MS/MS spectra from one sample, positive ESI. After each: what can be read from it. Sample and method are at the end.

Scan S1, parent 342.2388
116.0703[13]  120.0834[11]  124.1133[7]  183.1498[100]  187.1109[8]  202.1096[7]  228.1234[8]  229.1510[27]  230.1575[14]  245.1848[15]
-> C17H32N3O4+; most likely C17H31N3O4 as [M+H]+. No structure assigned. This scan alone may not settle the call. Confidence 0.88. Eluted at 178 s.
Structure candidates for C17H31N3O4 [M+H]+, most likely first: 19% diprotin A, CCC(C)C(N)C(=O)N1CCCC1C(=O)NC(C(=O)O)C(C)CC; 81% none of these
Peak assignments: 116.0703: C5H10NO2+; 124.1133: C8H14N+; 183.1498: C10H19N2O+; 202.1096: C9H16NO4+; 228.1234: C11H18NO4+

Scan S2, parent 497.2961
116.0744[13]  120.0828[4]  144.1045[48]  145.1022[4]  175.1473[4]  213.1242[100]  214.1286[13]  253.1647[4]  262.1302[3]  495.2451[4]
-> C24H41N4O7+; most likely C24H40N4O7 as [M+H]+. No structure assigned. Likely class: Polypeptides. Confidence 0.79. Eluted at 179 s.
Peak assignments: 145.1022: C11H13+; 213.1242: C10H17N2O3+

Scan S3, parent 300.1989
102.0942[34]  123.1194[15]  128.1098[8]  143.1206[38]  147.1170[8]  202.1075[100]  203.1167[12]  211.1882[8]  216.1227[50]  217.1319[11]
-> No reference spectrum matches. No formula scored well. Eluted at 180 s.

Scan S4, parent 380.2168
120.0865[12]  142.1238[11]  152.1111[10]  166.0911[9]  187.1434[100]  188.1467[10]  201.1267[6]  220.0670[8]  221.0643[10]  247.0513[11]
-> Tentative composition C19H30N3O5+. Eluted at 182 s.

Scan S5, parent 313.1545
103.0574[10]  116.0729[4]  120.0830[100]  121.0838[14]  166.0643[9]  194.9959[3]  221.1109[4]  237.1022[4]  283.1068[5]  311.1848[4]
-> Composition C18H21N2O3+; not identified further. This scan alone may not settle the call. Much of the strong signal is not assigned to this ion. Eluted at 183 s.

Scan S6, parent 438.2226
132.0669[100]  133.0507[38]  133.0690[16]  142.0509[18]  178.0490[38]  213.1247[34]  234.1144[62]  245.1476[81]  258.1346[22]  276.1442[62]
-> C21H32N3O7+; most likely C21H31N3O7 as [M+H]+. No structure assigned. Confidence 0.82. Eluted at 186 s.
Peak assignments: 132.0669: C5H10NO3+; 133.0507: C5H9O4+; 142.0509: C6H8NO3+; 213.1247: C10H17N2O3+; 234.1144: C13H16NO3+; 258.1346: C12H20NO5+; 276.1442: C12H22NO6+

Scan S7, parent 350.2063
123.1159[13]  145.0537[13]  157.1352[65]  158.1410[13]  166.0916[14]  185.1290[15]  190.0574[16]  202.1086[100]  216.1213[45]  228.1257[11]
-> Tentative composition C18H28N3O4+. Confidence 0.59. Eluted at 187 s.
Peak assignments: 145.0537: C9H7NO+•; 157.1352: C8H17N2O+; 185.1290: C9H17N2O2+; 202.1086: C9H16NO4+; 228.1257: C11H18NO4+

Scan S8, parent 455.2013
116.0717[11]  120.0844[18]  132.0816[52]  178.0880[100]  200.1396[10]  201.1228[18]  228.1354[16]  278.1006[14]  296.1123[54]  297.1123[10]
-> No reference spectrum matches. No formula scored well. Small ions: 132.0816 C9H10N+, 116.0717 C5H10NO2+. Eluted at 188 s.

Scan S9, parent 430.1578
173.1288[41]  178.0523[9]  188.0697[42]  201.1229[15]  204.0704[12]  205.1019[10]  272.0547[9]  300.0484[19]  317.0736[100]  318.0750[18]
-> Tentative composition C19H25N3NaO7+. This ion alone may not settle the call. Confidence 0.62. Eluted at 188 s.
Peak assignments: 173.1288: C8H17N2O2+; 188.0697: C9H11NNaO2+; 201.1229: C7H18N2NaO3+; 204.0704: C14H8N2+•; 205.1019: C16H13+; 272.0547: C12H11NNaO5+; 300.0484: C13H11NNaO6+

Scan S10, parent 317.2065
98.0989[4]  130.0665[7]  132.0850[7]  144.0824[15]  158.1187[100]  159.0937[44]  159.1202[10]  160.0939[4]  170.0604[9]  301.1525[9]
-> C15H29N2O5+; most likely C15H28N2O5 as [M+H]+. No structure assigned. Likely class: Carboxylic acids and derivatives. Confidence 0.85. Eluted at 189 s.
Peak assignments: 130.0665: C9H8N+; 144.0824: C10H10N+; 158.1187: C8H16NO2+; 170.0604: C11H8NO+

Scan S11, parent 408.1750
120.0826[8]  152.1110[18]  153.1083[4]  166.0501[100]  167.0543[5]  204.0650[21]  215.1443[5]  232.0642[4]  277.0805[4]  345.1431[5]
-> Tentative composition C19H26N3O7+. Confidence 0.60. Eluted at 189 s.
Peak assignments: 166.0501: C8H8NO3+; 215.1443: C15H19O+

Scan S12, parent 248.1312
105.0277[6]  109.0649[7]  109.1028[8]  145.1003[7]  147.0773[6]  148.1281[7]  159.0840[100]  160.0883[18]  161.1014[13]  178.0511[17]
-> Tentative composition C11H22NO3S+. Confidence 0.59. Eluted at 192 s.
Peak assignments: 109.0649: C7H9O+; 109.1028: C8H13+; 159.0840: C8H15OS+ (loss of C3H7NO2); 161.1014: C8H17OS+ (loss of C3H5NO2)

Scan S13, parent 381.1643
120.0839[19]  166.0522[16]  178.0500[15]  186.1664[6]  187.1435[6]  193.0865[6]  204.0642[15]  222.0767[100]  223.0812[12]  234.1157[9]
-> Tentative composition C18H25N2O7+. Confidence 0.61. Eluted at 194 s.
Peak assignments: 178.0500: C9H8NO3+; 193.0865: C11H13O3+; 222.0767: C11H12NO4+

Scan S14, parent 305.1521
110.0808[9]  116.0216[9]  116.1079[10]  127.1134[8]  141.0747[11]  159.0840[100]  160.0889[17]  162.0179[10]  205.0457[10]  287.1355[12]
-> C13H25N2O4S+; most likely C13H24N2O4S as [M+H]+. No structure assigned. Likely class: Carboxylic acids and derivatives. This scan alone may not settle the call. Confidence 0.91. Eluted at 198 s.
Peak assignments: 116.1079: C6H14NO+; 127.1134: C8H15O+; 141.0747: C8H13S+; 159.0840: C8H15OS+

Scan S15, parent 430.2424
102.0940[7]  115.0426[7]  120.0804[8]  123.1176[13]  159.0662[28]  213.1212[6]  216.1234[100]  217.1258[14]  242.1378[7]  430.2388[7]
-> Likely COC(=O)CCC(=O)OCCN1C(C)(C)CC(OC(=O)CCC(=O)OC)CC1(C)C (C21H35NO8, [M+H]+). Confidence 0.74. Eluted at 198 s.
Structure candidates for C21H35NO8 [M+H]+, most likely first: 74% COC(=O)CCC(=O)OCCN1C(C)(C)CC(OC(=O)CCC(=O)OC)CC1(C)C; 26% none of these
Peak assignments: 120.0804: C8H10N+; 123.1176: C9H15+; 159.0662: C7H11O4+; 216.1234: C10H18NO4+

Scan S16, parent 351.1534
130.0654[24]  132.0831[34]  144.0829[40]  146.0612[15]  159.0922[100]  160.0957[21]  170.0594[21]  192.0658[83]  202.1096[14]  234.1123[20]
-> Tentative composition C17H23N2O6+. This scan alone may not settle the call. Confidence 0.78. Eluted at 198 s.
Structure candidates for C17H22N2O6 [M+H]+, most likely first: 11% CC(C)CC(C(=O)NC(C)C(=O)O)N1Cc2c(O)cc(O)cc2C1=O (in silico); 89% none of these
Peak assignments: 130.0654: C9H8N+; 146.0612: C9H8NO+; 159.0922: C10H11N2+; 170.0594: C8H10O4+•; 192.0658: C10H10NO3+; 202.1096: C9H16NO4+; 234.1123: C13H16NO3+

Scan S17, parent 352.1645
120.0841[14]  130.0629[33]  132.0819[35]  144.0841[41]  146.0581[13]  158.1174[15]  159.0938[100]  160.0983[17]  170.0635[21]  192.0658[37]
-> Tentative composition C20H22N3O3+. This scan alone may not settle the call. Much of the strong signal is not assigned to this ion. Eluted at 199 s.

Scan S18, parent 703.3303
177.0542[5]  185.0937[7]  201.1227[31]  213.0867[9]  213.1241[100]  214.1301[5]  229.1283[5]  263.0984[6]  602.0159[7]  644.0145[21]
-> C33H47N6O11+; most likely C33H46N6O11 as [M+H]+. No structure assigned. Confidence 0.76. Eluted at 202 s.
Peak assignments: 185.0937: C8H13N2O3+; 213.1241: C10H17N2O3+; 263.0984: C8H15N4O6+

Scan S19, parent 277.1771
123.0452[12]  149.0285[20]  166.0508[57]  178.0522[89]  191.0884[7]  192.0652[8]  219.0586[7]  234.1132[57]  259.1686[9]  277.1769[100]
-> Tentative composition C15H26NaO3+. This scan alone may not settle the call. Much of the strong signal is not assigned to this ion. Eluted at 209 s.

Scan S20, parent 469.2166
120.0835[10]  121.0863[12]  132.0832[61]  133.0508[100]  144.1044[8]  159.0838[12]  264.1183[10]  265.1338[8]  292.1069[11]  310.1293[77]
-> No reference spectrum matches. No formula scored well. Small ions: 121.0863 C5H13O3+. Eluted at 211 s.

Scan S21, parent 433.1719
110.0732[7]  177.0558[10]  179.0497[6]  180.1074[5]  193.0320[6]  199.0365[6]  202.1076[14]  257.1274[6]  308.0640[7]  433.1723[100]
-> Tentative composition C23H26N2NaO5+. Confidence 0.68. Eluted at 213 s.
Structure candidates for C23H26N2O5 [M+Na]+, most likely first: 10% Quinaprilat, CC(NC(CCc1ccccc1)C(=O)O)C(=O)N1Cc2ccccc2CC1C(=O)O; 5% COc1cc(C=CC(=O)NCCCCNC(=O)C=Cc2ccc(O)cc2)ccc1O; 4% COc1cc(C=CC(=O)N2CCC(Nc3ccc4c(c3)OCCO4)CC2)ccc1O; 81% none of these
Peak assignments: 177.0558: C10H9O3+; 179.0497: C13H7O+; 202.1076: C9H16NO4+; 257.1274: C13H18N2NaO2+; 433.1723: C23H26N2NaO5+ precursor

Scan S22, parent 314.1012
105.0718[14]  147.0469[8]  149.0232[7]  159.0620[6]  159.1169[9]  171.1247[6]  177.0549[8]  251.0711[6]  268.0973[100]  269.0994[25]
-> Tentative composition C17H16NO5+. Confidence 0.59. Eluted at 217 s.
Peak assignments: 149.0232: C8H5O3+; 177.0549: C10H9O3+; 251.0711: C16H11O3+ (loss of CH5NO2); 268.0973: C16H14NO3+ (loss of CH2O2)

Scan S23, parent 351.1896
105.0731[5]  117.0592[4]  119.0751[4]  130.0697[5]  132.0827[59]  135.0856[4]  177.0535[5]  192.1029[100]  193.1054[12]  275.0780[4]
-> Tentative composition C18H27N2O5+. This scan alone may not settle the call. Confidence 0.85. Eluted at 218 s.
Peak assignments: 192.1029: C11H14NO2+

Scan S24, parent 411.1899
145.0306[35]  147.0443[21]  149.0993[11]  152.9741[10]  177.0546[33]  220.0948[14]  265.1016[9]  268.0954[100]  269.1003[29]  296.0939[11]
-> Tentative composition C23H27N2O5+. This scan alone may not settle the call. Eluted at 227 s.

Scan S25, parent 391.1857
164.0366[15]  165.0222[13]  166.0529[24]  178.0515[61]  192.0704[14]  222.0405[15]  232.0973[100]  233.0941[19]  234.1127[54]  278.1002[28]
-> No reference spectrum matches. Ranked ion formulas (unconfirmed): C20H27N2O6+ (72% of fragment height). Eluted at 237 s.

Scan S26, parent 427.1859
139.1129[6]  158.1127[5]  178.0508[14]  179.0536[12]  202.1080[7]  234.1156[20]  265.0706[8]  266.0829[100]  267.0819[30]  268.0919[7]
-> Tentative composition C23H27N2O6+. Confidence 0.57. Eluted at 238 s.
Peak assignments: 139.1129: C9H15O+; 178.0508: C9H8NO3+; 202.1080: C9H16NO4+; 234.1156: C16H14N2+•; 265.0706: C13H13O6+; 266.0829: C16H12NO3+; 267.0819: C20H11O+

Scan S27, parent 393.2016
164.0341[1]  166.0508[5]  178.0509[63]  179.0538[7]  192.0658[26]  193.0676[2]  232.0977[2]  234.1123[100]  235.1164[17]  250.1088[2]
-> Tentative composition C20H29N2O6+. Confidence 0.66. Eluted at 238 s.
Peak assignments: 166.0508: C8H8NO3+; 178.0509: C9H8NO3+; 192.0658: C10H10NO3+; 234.1123: C13H16NO3+

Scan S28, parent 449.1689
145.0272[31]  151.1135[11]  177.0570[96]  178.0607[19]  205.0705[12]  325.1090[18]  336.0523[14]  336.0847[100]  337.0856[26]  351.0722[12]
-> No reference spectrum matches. No formula scored well. Small ions: 151.1135 C10H15O+. Eluted at 243 s.

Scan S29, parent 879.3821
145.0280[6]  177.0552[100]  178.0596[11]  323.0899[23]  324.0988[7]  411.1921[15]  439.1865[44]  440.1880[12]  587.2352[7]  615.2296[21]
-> C48H55N4O12+; most likely C48H54N4O12 as [M+H]+. No structure assigned. Confidence 0.72. Eluted at 246 s.
Peak assignments: 177.0552: C10H9O3+; 323.0899: C14H15N2O7+; 324.0988: C17H14N3O4+

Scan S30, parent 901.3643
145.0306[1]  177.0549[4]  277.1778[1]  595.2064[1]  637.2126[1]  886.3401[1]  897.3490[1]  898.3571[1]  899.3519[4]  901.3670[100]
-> Tentative composition C48H54N4NaO12+. This ion alone may not settle the call. Confidence 0.71. Eluted at 247 s.
Peak assignments: 177.0549: C10H9O3+; 886.3401: C47H51N4NaO12+•; 901.3670: C48H54N4NaO12+ precursor

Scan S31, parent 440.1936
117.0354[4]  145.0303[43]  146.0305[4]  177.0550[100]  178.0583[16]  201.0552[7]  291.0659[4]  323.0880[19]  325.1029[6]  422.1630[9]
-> Likely metal adduct ion. Confidence 0.59. Eluted at 248 s.

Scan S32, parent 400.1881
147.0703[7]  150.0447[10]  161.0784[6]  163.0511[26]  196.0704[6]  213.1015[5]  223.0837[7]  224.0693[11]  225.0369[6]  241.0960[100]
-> C21H26N3O5+; most likely C21H25N3O5 as [M+H]+. No structure assigned. This scan alone may not settle the call. Confidence 0.70. Eluted at 249 s.
Peak assignments: 163.0511: C8H7N2O2+; 241.0960: C11H15NO5+•

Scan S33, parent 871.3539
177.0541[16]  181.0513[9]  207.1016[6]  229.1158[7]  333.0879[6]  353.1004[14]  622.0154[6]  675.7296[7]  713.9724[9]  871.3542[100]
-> Tentative composition C47H52N4NaO11+. This ion alone may not settle the call. Confidence 0.53. Eluted at 257 s.

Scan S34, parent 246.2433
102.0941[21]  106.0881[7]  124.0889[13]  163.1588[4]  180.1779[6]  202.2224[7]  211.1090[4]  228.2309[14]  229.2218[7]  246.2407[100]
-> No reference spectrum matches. No formula scored well. Eluted at 257 s.

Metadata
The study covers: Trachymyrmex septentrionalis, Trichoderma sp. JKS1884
MS platform: maXis
Study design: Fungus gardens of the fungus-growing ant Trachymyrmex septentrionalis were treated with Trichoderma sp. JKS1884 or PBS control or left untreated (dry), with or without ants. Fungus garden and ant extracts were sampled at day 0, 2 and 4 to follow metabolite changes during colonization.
Extract: dichloromethane:methanol 2:1
Material: fungus garden
Treatment: untreated (dry)
Time: day 2
Project: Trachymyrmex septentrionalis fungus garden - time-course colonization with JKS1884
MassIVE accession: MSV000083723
